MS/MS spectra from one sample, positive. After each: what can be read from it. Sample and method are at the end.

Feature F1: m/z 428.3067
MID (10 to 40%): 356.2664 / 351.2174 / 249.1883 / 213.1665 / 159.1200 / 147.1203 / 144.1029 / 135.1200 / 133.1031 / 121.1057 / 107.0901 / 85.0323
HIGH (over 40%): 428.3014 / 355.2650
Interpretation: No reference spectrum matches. No formula scored well. It comes off at 5.2 min.

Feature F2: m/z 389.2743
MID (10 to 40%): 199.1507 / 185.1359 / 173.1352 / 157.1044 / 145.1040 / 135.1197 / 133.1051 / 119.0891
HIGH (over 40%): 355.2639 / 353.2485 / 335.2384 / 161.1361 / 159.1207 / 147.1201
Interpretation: Peaks explained: 353.2485 C24H33O2+, 335.2384 C24H31O+, 199.1507 C15H19+, 173.1352 C13H17+. Composition C24H37O4+; not identified further. Some main peaks are unassigned, so the spectrum may be mixed. It comes off at 5.2 min.

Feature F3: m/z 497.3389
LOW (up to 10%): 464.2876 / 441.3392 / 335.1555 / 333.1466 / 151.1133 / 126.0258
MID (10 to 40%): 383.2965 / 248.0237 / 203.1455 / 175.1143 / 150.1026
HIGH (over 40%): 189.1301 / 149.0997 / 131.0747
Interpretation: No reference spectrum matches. No formula scored well. It comes off at 5.3 min.

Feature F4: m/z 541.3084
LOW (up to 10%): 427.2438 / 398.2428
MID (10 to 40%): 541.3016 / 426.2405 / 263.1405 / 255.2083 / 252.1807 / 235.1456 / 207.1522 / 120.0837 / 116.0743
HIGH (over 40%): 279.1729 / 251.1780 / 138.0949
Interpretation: Main product ions: 426.2405 C24H32N3O4+, 279.1729 C15H23N2O3+, 251.1780 C14H23N2O2+. C29H41N4O6+; most likely C29H40N4O6 as [M+H]+. No structure assigned. (p = 0.71). It comes off at 5.3 min.

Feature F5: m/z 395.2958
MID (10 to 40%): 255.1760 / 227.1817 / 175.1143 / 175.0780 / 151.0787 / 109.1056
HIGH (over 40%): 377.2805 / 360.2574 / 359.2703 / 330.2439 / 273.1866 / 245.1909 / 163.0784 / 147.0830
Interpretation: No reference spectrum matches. No formula scored well. Mass differences fit H2O + NH3 to 360.2574. It comes off at 5.0 min.

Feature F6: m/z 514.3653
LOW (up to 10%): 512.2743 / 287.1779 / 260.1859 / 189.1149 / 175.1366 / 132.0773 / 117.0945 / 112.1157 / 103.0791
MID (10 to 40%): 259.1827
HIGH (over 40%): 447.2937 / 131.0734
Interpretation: Ion formula probably C24H52NO10+. A better scan would help confirm this. It comes off at 5.2 min.

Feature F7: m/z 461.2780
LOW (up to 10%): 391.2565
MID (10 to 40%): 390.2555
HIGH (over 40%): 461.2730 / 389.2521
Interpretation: Ion formula probably C21H42NaO9+. A better scan would help confirm this. (p = 0.56). It comes off at 4.9 min.
Candidates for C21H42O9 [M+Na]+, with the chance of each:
- CC(O)COC(C)COC(C)COC(C)COC(C)COC(C)COCCC(=O)O (0.13)
- CC(O)COC(C)COC(C)COC(C)COC(C)COC(C)COC(C)C(=O)O (in silico) (0.06)
- not listed (0.81)

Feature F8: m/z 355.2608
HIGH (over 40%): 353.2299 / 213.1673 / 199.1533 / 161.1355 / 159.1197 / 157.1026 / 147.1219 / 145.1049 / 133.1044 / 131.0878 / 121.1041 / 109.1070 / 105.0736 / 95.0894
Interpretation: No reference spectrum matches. No formula scored well. It comes off at 4.9 min.

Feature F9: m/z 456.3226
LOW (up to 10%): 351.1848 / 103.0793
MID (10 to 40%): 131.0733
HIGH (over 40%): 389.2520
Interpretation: Ion formula probably C21H46NO9+. A better scan would help confirm this. It comes off at 4.9 min.

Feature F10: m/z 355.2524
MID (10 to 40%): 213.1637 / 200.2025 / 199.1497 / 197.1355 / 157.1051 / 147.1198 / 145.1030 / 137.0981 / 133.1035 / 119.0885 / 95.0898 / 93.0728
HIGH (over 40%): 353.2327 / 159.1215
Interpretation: Ion formula probably C20H35O5+. It comes off at 4.9 min.

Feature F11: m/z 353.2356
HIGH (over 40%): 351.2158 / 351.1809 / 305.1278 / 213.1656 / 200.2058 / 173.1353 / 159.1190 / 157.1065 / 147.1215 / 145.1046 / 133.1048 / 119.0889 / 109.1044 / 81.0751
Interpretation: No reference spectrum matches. No formula scored well. It comes off at 5.0 min.

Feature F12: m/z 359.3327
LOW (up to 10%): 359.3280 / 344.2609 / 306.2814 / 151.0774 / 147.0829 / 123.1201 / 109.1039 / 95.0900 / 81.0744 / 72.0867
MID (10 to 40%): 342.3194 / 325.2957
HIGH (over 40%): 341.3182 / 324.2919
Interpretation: Assigned ions: 341.3182 C20H41N2O2+, 324.2919 C20H38NO2+. Ion formula probably C20H43N2O3+. (p = 0.65). It comes off at 5.2 min.
Candidates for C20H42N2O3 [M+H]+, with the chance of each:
- NCCCCNC(=O)CCCCCCCCC(O)CCCCCCO (in silico) (0.07)
- NCCCCNC(=O)CCCCCCCC(O)CCCCCCCO (in silico) (0.06)
- not listed (0.87)

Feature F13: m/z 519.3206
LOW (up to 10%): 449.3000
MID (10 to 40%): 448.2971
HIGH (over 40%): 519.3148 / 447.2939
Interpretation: C24H48NaO10+; most likely C24H48O10 as [M+Na]+. No structure assigned. Likely class: Carboxylic acids and derivatives. (p = 0.85). It comes off at 5.2 min.
Candidates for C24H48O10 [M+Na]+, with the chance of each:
- CC(O)COC(C)COC(C)COC(C)COC(C)COC(C)COC(C)COCCC(=O)O (0.22)
- CC(O)COC(C)COC(C)COC(C)COC(C)COC(C)COC(C)COC(C)C(=O)O (in silico) (0.04)
- CCCCCCCOCCOCCOCCOCCOCCOCCOCCOCCC(=O)O (0.03)
- CC(CO)OCC(C)OCC(C)OCC(C)OCC(C)OCC(C)OCC(C)OCCC(=O)O (in silico) (0.03)
- not listed (0.68)

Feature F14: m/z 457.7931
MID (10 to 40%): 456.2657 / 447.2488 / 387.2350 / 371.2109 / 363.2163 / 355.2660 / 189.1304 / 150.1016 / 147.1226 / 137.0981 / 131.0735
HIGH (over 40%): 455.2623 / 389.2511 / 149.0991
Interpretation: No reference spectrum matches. No formula scored well. It comes off at 5.1 min.

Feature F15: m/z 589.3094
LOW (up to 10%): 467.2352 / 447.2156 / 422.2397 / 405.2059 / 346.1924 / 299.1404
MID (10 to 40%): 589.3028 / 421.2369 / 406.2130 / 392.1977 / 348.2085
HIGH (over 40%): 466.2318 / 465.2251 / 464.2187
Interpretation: Assigned ions: 464.2187 C26H30N3O5+, 348.2085 C22H26N3O+. C33H41N4O6+; most likely C33H40N4O6 as [M+H]+. No structure assigned. Likely class: Tetrapyrroles and derivatives. (p = 0.87). It comes off at 4.9 min.
Candidates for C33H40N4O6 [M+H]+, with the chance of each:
- CC=C1C(=CC2=NC(=Cc3[nH]c(CC4NC(=O)C(CC)=C4C)c(C)c3CCC(=O)O)C(CCC(=O)O)=C2C)NC(=O)C1C (in silico) (0.13)
- not listed (0.87)

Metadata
Source: Mus musculus
Acquired on: impact
Preparation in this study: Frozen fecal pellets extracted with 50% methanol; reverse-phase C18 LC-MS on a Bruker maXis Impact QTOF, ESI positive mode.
Latitude and longitude as deposited: 32.84 N, 117.26 W
Extract: 50% methanol
Infection phase: post
Treatment: uninfected control
Method: LC-MS C18 positive ESI, maXis Impact
Health: healthy
Time: day 10 post-infection
Material: feces
Tags: Chagas, fecal, Trypanosoma cruzi
